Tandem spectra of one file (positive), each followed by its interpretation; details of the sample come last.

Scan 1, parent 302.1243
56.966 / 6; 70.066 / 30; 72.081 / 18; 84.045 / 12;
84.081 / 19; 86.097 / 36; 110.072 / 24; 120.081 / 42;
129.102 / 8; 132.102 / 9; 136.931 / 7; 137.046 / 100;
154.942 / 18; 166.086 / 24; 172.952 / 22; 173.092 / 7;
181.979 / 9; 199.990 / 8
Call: Fragments with one fitting formula: 173.092 C7H13N2O3+, 120.081 C8H10N+, 86.097 C5H12N+, 84.081 C5H10N+, 84.045 C4H6NO+, 72.081 C4H10N+, 70.066 C4H8N+. Tentative formulas, best first: C14H16N5O3+ (73% of fragment height); C14H24NO2S2+ (61% of fragment height). Observed at 0.5 min.

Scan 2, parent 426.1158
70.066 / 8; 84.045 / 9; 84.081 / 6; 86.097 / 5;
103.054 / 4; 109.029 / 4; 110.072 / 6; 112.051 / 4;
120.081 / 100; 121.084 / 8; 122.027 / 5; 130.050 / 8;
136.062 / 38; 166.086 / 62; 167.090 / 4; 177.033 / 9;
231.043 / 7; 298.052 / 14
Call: Fragments with one fitting formula: 130.050 C5H8NO3+, 120.081 C8H10N+, 110.072 C5H8N3+, 86.097 C5H12N+, 84.081 C5H10N+, 84.045 C4H6NO+, 70.066 C4H8N+. Observed at 0.5 min.

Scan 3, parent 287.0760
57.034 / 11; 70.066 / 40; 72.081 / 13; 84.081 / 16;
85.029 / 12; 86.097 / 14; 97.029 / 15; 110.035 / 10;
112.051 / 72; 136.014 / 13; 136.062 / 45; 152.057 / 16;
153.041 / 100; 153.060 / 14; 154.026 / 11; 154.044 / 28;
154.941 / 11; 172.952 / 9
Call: Fragments with one fitting formula: 112.051 C4H6N3O+, 110.035 C4H4N3O+, 97.029 C5H5O2+, 86.097 C5H12N+, 85.029 C4H5O2+, 84.081 C5H10N+, 72.081 C4H10N+, 70.066 C4H8N+, 57.034 C3H5O+. Observed at 0.5 min.

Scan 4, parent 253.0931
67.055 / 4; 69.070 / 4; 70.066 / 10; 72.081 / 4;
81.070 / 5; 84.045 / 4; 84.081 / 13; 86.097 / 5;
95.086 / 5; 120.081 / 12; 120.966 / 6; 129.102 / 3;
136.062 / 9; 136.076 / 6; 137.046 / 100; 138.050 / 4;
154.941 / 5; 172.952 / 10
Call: [M+H]+ of C10H12N4O4; probably Deoxyinosine, O=c1[nH]cnc2c1ncn2C1CC(O)C(CO)O1 or a near isomer. A better scan would help confirm this. (p = 0.77). Observed at 0.5 min.
Possible structures for C10H12N4O4 [M+H]+ (probability): 43% Deoxyinosine, O=c1[nH]cnc2c1ncn2C1CC(O)C(CO)O1; 57% none of these
Annotated peaks: 70.066 C4H8N+; 72.081 C4H10N+; 81.070 C6H9+; 84.045 C4H6NO+; 84.081 C5H10N+; 95.086 C7H11+; 120.081 C8H10N+; 136.062 C4H10NO4+; 136.076 C8H10NO+; 137.046 C5H5N4O+

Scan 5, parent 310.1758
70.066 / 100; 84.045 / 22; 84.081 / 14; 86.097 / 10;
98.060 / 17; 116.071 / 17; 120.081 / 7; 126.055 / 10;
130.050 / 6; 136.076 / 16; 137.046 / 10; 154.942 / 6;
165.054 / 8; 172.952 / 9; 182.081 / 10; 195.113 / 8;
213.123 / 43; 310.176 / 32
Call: [M+H]+ of C15H23N3O4; a weak lead is Pro-Pro-Pro, O=C(O)C1CCCN1C(=O)C1CCCN1C(=O)C1CCCN1 or something close to it. Class: Polypeptides. (p = 0.69). Observed at 0.5 min.
Possible structures for C15H23N3O4 [M+H]+ (probability): 69% Pro-Pro-Pro, O=C(O)C1CCCN1C(=O)C1CCCN1C(=O)C1CCCN1; 31% none of these
Annotated peaks: 70.066 C4H8N+; 84.045 C4H6NO+; 84.081 C5H10N+; 86.097 C5H12N+; 98.060 C5H8NO+; 116.071 C5H10NO2+; 120.081 C8H10N+; 126.055 C6H8NO2+; 130.050 C5H8NO3+; 136.076 C8H10NO+; 165.054 C9H9O3+; 182.081 C9H12NO3+; 195.113 C10H15N2O2+; 213.123 C10H17N2O3+; 310.176 C15H24N3O4+ (precursor)

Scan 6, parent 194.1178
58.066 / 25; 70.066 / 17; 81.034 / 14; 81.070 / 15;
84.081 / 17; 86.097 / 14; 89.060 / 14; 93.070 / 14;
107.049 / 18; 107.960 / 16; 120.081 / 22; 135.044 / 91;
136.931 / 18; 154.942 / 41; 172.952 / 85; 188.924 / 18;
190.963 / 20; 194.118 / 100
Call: Ion C11H16NO2+, likely [M+H]+ of C11H15NO2; structure open. (p = 0.78). Observed at 0.5 min.
Annotated peaks: 58.066 C3H8N+; 70.066 C4H8N+; 81.034 C5H5O+; 81.070 C6H9+; 84.081 C5H10N+; 86.097 C5H12N+; 93.070 C7H9+; 107.049 C7H7O+; 120.081 C8H10N+; 135.044 C8H7O2+; 194.118 C11H16NO2+ (precursor)

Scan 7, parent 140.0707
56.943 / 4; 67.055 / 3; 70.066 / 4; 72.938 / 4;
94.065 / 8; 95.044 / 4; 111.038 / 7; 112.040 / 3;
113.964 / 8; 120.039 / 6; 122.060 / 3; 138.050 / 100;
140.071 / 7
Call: Tentative composition C7H10NO2+. A better scan would help confirm this. Much of the strong signal is not assigned to this ion. Observed at 0.5 min.

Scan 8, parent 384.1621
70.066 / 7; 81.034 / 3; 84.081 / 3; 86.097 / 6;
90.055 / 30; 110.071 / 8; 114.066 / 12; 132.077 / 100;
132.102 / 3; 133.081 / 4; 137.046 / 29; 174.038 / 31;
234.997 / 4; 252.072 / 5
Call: Fragments with one fitting formula: 114.066 C4H8N3O+, 110.071 C5H8N3+, 90.055 C3H8NO2+, 86.097 C5H12N+, 70.066 C4H8N+. Observed at 0.5 min.

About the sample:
Organism: Mus musculus
MS platform: Q Exactive Plus
Preparation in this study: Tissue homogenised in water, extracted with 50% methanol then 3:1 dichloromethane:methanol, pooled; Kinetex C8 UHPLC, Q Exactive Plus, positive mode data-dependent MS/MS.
Sample metadata: treatment: infected, carnitine; strain: C3H/HeJ; health: acute Chagas disease; time: 17 days after infection; material: oesophagus; method: C8 column, positive mode, Q Exactive Plus
Project: carnitine treatment, acute stage Chagas disease, liver and oesophagus, positive mode
